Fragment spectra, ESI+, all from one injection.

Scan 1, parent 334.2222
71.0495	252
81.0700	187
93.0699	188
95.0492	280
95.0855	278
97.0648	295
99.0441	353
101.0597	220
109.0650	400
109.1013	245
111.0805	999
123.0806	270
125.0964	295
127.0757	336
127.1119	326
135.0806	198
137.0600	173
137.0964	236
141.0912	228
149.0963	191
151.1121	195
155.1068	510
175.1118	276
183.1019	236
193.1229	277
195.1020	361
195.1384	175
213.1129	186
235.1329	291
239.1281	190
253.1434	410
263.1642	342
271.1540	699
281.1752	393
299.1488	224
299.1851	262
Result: Best ion formula, uncertain: C16H32NO6+. Observed at 2.7 min.
Peak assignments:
71.0495 = C4H7O+
81.0700 = C6H9+
93.0699 = C7H9+
95.0492 = C6H7O+
95.0855 = C7H11+
97.0648 = C6H9O+
99.0441 = C5H7O2+
101.0597 = C5H9O2+
109.0650 = C7H9O+
109.1013 = C8H13+
111.0805 = C7H11O+
123.0806 = C8H11O+
125.0964 = C8H13O+
127.0757 = C7H11O2+
127.1119 = C8H15O+
135.0806 = C9H11O+
137.0600 = C8H9O2+
137.0964 = C9H13O+
141.0912 = C8H13O2+
149.0963 = C10H13O+
151.1121 = C10H15O+
155.1068 = C9H15O2+
175.1118 = C12H15O+
183.1019 = C10H15O3+
235.1329 = C14H19O3+
239.1281 = C13H19O4+
253.1434 = C14H21O4+
263.1642 = C16H23O3+
271.1540 = C14H23O5+
281.1752 = C16H25O4+
299.1851 = C16H27O5+

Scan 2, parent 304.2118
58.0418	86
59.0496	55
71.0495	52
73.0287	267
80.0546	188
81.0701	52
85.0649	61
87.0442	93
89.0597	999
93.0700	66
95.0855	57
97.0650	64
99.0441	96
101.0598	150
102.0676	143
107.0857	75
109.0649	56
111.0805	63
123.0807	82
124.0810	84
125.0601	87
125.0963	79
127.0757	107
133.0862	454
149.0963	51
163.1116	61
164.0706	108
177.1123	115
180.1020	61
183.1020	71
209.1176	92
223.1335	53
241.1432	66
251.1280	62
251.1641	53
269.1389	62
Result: Best ion formula, uncertain: C15H30NO5+. Observed at 2.7 min.
Peak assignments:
59.0496 = C3H7O+
71.0495 = C4H7O+
73.0287 = C3H5O2+
81.0701 = C6H9+
85.0649 = C5H9O+
87.0442 = C4H7O2+
89.0597 = C4H9O2+
93.0700 = C7H9+
95.0855 = C7H11+
97.0650 = C6H9O+
99.0441 = C5H7O2+
101.0598 = C5H9O2+
107.0857 = C8H11+
109.0649 = C7H9O+
111.0805 = C7H11O+
123.0807 = C8H11O+
125.0601 = C7H9O2+
125.0963 = C8H13O+
127.0757 = C7H11O2+
133.0862 = C6H13O3+
149.0963 = C10H13O+
163.1116 = C11H15O+
164.0706 = C9H10NO2+
177.1123 = C8H17O4+
209.1176 = C12H17O3+
223.1335 = C13H19O3+
241.1432 = C13H21O4+
251.1641 = C15H23O3+

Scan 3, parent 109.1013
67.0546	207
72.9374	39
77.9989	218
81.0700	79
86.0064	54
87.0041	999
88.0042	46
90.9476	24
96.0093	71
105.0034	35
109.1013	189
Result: Composition C8H13+; not identified further. A better scan would help confirm this. Some main peaks are unassigned, so the spectrum may be mixed. Observed at 2.8 min.

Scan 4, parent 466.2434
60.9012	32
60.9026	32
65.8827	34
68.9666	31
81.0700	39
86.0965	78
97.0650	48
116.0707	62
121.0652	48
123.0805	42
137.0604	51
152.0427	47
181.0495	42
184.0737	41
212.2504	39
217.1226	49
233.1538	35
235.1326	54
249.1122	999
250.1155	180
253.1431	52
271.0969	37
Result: Ion C24H36NO8+, likely [M+NH4]+ of C24H32O8; structure open. Observed at 2.8 min.
Peak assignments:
97.0650 = C6H9O+
121.0652 = C8H9O+
123.0805 = C8H11O+
137.0604 = C8H9O2+
181.0495 = C9H9O4+
217.1226 = C14H17O2+
235.1326 = C14H19O3+
249.1122 = C14H17O4+
253.1431 = C14H21O4+

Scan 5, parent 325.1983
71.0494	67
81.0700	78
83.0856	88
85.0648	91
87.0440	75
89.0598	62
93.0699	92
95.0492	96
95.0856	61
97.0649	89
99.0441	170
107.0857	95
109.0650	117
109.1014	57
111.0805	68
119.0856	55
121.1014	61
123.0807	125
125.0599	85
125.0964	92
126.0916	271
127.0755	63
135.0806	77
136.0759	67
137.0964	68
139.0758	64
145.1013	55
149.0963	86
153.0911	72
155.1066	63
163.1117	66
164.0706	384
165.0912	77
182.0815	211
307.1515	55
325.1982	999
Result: Best ion formula, uncertain: C16H30NaO5+. Another ion of the same compound would help confirm this. Observed at 2.8 min.
Peak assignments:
71.0494 = C4H7O+
81.0700 = C6H9+
83.0856 = C6H11+
85.0648 = C5H9O+
87.0440 = C4H7O2+
89.0598 = C4H9O2+
93.0699 = C7H9+
95.0492 = C6H7O+
95.0856 = C7H11+
97.0649 = C6H9O+
99.0441 = C5H7O2+
107.0857 = C8H11+
109.0650 = C7H9O+
109.1014 = C8H13+
111.0805 = C7H11O+
119.0856 = C9H11+
121.1014 = C9H13+
123.0807 = C8H11O+
125.0599 = C7H9O2+
125.0964 = C8H13O+
127.0755 = C7H11O2+
135.0806 = C9H11O+
137.0964 = C9H13O+
139.0758 = C8H11O2+
145.1013 = C11H13+
149.0963 = C10H13O+
153.0911 = C9H13O2+
155.1066 = C9H15O2+
163.1117 = C11H15O+
165.0912 = C10H13O2+
325.1982 = C16H30NaO5+ (precursor)

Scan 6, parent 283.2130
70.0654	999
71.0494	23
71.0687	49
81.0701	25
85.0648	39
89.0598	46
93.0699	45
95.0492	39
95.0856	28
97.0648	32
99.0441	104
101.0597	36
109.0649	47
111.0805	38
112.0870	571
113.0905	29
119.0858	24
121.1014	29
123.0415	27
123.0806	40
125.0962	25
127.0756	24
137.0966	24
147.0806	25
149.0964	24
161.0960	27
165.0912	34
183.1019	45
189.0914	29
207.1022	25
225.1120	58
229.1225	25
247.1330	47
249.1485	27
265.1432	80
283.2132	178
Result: Low-mass fragments fit 112.0870 C5H10N3+, 70.0654 C4H8N+. Possible markers: 70.0654 (proline immonium). Candidate ion formulas, none certain: C14H27N4O2+ (73% of fragment height). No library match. Observed at 2.8 min.

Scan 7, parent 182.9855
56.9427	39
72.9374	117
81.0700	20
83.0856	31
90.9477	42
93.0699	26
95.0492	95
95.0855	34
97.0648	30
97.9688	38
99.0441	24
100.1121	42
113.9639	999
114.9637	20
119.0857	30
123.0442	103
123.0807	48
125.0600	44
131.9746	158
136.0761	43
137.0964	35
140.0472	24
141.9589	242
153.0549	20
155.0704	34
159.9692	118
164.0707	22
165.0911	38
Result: Reads as inorganic or metal-containing ion. Observed at 2.7 min.

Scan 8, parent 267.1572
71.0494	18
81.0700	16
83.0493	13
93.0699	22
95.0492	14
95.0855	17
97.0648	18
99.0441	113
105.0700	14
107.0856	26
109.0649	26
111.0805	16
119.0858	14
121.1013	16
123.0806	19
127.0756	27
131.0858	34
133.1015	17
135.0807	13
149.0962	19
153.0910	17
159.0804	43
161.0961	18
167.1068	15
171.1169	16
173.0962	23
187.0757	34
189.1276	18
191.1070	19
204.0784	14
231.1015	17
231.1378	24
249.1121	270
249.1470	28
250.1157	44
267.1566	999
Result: Best ion formula, uncertain: C13H24NaO4+. Another ion of the same compound would help confirm this. Observed at 2.8 min.

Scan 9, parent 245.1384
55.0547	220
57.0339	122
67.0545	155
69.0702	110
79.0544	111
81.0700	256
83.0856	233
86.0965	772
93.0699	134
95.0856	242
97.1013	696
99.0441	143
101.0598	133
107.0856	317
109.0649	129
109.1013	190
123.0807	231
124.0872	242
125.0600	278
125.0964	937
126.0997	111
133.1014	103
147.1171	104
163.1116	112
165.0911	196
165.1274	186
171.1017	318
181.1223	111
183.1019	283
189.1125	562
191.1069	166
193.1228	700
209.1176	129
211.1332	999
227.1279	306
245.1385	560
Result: Mass differences fit H2O to 227.1279, 2 H2O to 209.1176, 3 H2O to 191.1069, C6H10O5 to 83.0856. Low-mass fragments fit 171.1017 C9H15O3+, 165.1274 C11H17O+, 125.0964 C8H13O+, 125.0600 C7H9O2+, 124.0872 C6H10N3+, 123.0807 C8H11O+, 109.1013 C8H13+, 109.0649 C7H9O+, 107.0856 C8H11+, 101.0598 C5H9O2+, 99.0441 C5H7O2+, 97.1013 C7H13+, 95.0856 C7H11+, 93.0699 C7H9+, 86.0965 C5H12N+, 83.0856 C6H11+, 81.0700 C6H9+, 79.0544 C6H7+, 69.0702 C5H9+, 67.0545 C5H7+, 57.0339 C3H5O+, 55.0547 C4H7+. Possible markers: 86.0965 (leucine or isoleucine immonium). No formula scored well. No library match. Observed at 2.8 min.

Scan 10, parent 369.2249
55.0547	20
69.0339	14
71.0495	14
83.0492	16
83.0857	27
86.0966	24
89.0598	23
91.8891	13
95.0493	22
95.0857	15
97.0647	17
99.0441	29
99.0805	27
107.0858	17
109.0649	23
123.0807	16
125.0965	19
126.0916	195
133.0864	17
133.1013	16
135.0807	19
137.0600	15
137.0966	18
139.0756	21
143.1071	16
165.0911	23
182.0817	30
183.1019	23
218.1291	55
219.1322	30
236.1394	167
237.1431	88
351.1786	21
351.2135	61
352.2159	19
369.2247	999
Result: Low-mass fragments fit 143.1071 C8H15O2+, 139.0756 C8H11O2+, 137.0966 C9H13O+, 137.0600 C8H9O2+, 135.0807 C9H11O+, 133.1013 C10H13+, 133.0864 C6H13O3+, 126.0916 C7H12NO+, 125.0965 C8H13O+, 123.0807 C8H11O+, 109.0649 C7H9O+, 107.0858 C8H11+, 99.0805 C6H11O+, 99.0441 C5H7O2+, 97.0647 C6H9O+, 95.0857 C7H11+, 95.0493 C6H7O+, 89.0598 C4H9O2+, 86.0966 C5H12N+, 83.0857 C6H11+, 83.0492 C5H7O+, 71.0495 C4H7O+, 69.0339 C4H5O+, 55.0547 C4H7+. No formula scored well. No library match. Observed at 2.7 min.

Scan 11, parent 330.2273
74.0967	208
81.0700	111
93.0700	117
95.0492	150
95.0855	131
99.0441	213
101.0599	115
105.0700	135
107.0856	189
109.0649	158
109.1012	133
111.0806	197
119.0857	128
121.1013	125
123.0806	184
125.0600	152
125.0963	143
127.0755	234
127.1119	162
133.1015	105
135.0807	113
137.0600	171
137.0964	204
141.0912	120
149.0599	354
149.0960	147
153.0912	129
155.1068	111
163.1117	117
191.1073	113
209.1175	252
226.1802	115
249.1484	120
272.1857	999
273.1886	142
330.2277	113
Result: Best ion formula, uncertain: C17H32NO5+. A better scan would help confirm this. Observed at 2.7 min.
Peak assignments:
81.0700 = C6H9+
93.0700 = C7H9+
95.0492 = C6H7O+
95.0855 = C7H11+
99.0441 = C5H7O2+
101.0599 = C5H9O2+
105.0700 = C8H9+
107.0856 = C8H11+
109.0649 = C7H9O+
109.1012 = C8H13+
111.0806 = C7H11O+
119.0857 = C9H11+
121.1013 = C9H13+
123.0806 = C8H11O+
125.0600 = C7H9O2+
125.0963 = C8H13O+
127.0755 = C7H11O2+
127.1119 = C8H15O+
133.1015 = C10H13+
135.0807 = C9H11O+
137.0600 = C8H9O2+
137.0964 = C9H13O+
141.0912 = C8H13O2+
149.0599 = C9H9O2+
149.0960 = C10H13O+
153.0912 = C9H13O2+
155.1068 = C9H15O2+
163.1117 = C11H15O+
226.1802 = C13H24NO2+
249.1484 = C15H21O3+
272.1857 = C14H26NO4+
330.2277 = C17H32NO5+ (precursor)

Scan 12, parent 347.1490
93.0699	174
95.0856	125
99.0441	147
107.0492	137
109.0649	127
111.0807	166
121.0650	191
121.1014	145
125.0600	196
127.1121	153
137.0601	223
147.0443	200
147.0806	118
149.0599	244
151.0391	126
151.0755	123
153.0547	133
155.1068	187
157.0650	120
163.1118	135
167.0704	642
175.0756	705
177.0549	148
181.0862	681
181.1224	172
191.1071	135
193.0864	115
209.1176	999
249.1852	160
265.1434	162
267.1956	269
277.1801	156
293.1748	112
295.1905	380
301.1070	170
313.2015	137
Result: Ion C19H23O6+, likely [M+H]+ of C19H22O6; structure open. Observed at 2.8 min.
Peak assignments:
93.0699 = C7H9+
95.0856 = C7H11+
99.0441 = C5H7O2+
107.0492 = C7H7O+
109.0649 = C7H9O+
111.0807 = C7H11O+
121.0650 = C8H9O+
121.1014 = C9H13+
125.0600 = C7H9O2+
127.1121 = C8H15O+
137.0601 = C8H9O2+
147.0443 = C9H7O2+
147.0806 = C10H11O+
149.0599 = C9H9O2+
151.0391 = C8H7O3+
151.0755 = C9H11O2+
153.0547 = C8H9O3+
155.1068 = C9H15O2+
157.0650 = C11H9O+
163.1118 = C11H15O+
167.0704 = C9H11O3+
175.0756 = C11H11O2+
177.0549 = C10H9O3+
181.0862 = C10H13O3+
181.1224 = C11H17O2+
191.1071 = C12H15O2+
193.0864 = C11H13O3+
209.1176 = C12H17O3+
265.1434 = C15H21O4+
301.1070 = C17H17O5+

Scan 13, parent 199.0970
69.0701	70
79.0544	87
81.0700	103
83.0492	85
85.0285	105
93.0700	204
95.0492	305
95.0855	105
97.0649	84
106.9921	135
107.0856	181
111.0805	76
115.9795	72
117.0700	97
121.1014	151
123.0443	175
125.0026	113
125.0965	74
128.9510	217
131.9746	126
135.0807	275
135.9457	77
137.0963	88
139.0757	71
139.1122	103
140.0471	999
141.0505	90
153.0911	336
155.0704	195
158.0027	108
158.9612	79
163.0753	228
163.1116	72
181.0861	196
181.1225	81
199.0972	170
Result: Mass differences fit H2O to 181.0861, 2 H2O to 163.0753, CH2O2 to 153.0911, CH2O2 + H2O to 135.0807. Candidate ion formulas, none certain: C10H15O4+ (79% of fragment height). Top candidate: [M+H]+ of C10H14O4. If C10H15O4+: assigned ions: 181.0861 C10H13O3+, 163.0753 C10H11O2+, 155.0704 C8H11O3+, 153.0911 C9H13O2+, 139.0757 C8H11O2+, 137.0963 C9H13O+, 135.0807 C9H11O+, 125.0965 C8H13O+, 123.0443 C7H7O2+, 121.1014 C9H13+, 117.0700 C9H9+, 111.0805 C7H11O+, 107.0856 C8H11+, 97.0649 C6H9O+, 95.0855 C7H11+, 95.0492 C6H7O+, 93.0700 C7H9+, 85.0285 C4H5O2+, 83.0492 C5H7O+, 81.0700 C6H9+, 79.0544 C6H7+, 69.0701 C5H9+. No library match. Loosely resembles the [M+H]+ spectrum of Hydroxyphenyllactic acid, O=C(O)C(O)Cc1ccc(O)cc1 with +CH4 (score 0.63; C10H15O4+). Observed at 2.8 min.

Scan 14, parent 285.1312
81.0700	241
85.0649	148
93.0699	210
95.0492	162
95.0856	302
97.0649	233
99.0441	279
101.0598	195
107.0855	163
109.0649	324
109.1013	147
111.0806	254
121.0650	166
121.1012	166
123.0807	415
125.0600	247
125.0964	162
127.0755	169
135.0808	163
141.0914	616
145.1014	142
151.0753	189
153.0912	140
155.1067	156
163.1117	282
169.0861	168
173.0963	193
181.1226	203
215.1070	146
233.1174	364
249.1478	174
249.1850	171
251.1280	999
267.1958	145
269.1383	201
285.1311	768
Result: Best ion formula, uncertain: C12H22NaO6+. Another ion of the same compound would help confirm this. Observed at 2.8 min.
Peak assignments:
81.0700 = C6H9+
85.0649 = C5H9O+
93.0699 = C7H9+
95.0492 = C6H7O+
95.0856 = C7H11+
97.0649 = C6H9O+
99.0441 = C5H7O2+
101.0598 = C5H9O2+
107.0855 = C8H11+
109.0649 = C7H9O+
109.1013 = C8H13+
111.0806 = C7H11O+
121.0650 = C8H9O+
121.1012 = C9H13+
123.0807 = C8H11O+
125.0600 = C7H9O2+
125.0964 = C8H13O+
127.0755 = C7H11O2+
135.0808 = C9H11O+
141.0914 = C8H13O2+
145.1014 = C11H13+
151.0753 = C9H11O2+
153.0912 = C9H13O2+
155.1067 = C9H15O2+
163.1117 = C11H15O+
169.0861 = C9H13O3+
181.1226 = C11H17O2+
285.1311 = C12H22NaO6+ (precursor)

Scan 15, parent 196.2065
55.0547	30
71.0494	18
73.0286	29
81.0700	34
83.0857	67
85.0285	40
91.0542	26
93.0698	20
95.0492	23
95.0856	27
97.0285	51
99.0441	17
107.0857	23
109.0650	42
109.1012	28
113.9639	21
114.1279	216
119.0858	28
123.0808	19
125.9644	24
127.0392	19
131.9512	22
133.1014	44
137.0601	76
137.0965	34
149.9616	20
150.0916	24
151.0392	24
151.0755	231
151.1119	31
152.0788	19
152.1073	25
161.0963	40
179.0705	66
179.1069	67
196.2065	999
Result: Best ion formula, uncertain: C13H26N+. Observed at 2.8 min.

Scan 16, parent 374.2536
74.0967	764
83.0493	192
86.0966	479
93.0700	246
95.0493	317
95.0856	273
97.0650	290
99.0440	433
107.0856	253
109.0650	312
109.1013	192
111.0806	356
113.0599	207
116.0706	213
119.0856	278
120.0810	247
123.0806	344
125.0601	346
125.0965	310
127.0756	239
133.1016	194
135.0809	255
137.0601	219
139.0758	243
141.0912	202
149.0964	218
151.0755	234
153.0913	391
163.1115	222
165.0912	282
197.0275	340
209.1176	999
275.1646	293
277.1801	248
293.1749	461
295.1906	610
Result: Best ion formula, uncertain: C19H36NO6+. A better scan would help confirm this. Observed at 2.7 min.
Peak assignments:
83.0493 = C5H7O+
93.0700 = C7H9+
95.0493 = C6H7O+
95.0856 = C7H11+
97.0650 = C6H9O+
99.0440 = C5H7O2+
107.0856 = C8H11+
109.0650 = C7H9O+
109.1013 = C8H13+
111.0806 = C7H11O+
113.0599 = C6H9O2+
119.0856 = C9H11+
123.0806 = C8H11O+
125.0601 = C7H9O2+
125.0965 = C8H13O+
127.0756 = C7H11O2+
133.1016 = C10H13+
135.0809 = C9H11O+
137.0601 = C8H9O2+
139.0758 = C8H11O2+
141.0912 = C8H13O2+
149.0964 = C10H13O+
151.0755 = C9H11O2+
153.0913 = C9H13O2+
163.1115 = C11H15O+
165.0912 = C10H13O2+
275.1646 = C17H23O3+
277.1801 = C17H25O3+
293.1749 = C17H25O4+
295.1906 = C17H27O4+

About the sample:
Source: Homo sapiens
Mass spectrometer: Q Exactive
Study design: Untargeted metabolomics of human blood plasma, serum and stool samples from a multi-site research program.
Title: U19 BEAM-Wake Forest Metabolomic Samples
